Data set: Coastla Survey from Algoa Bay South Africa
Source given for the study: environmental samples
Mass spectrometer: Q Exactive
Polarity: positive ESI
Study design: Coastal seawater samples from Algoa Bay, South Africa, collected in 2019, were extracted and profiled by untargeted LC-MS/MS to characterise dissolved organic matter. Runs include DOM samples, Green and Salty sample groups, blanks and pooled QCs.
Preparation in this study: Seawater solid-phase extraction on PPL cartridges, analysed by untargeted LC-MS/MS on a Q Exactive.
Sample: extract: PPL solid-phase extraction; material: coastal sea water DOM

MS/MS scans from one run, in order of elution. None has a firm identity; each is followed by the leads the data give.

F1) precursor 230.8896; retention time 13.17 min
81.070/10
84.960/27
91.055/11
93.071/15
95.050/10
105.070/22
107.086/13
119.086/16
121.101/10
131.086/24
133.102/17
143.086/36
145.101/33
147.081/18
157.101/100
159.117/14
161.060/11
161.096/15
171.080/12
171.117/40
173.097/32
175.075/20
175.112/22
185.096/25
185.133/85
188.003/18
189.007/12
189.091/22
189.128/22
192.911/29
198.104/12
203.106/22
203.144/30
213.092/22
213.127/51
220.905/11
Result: Best ion formula, uncertain: C4HBrNaO5+. Much of the strong signal is not assigned to this ion.

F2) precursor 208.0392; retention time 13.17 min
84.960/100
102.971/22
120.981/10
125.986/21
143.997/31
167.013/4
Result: Reads as calcium adduct ion (CaC7H10N3O2+).

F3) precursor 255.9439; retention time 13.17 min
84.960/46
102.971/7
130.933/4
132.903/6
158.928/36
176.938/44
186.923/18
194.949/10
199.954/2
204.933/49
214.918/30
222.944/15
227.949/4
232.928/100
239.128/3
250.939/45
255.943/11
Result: Reads as inorganic or metal-containing ion.
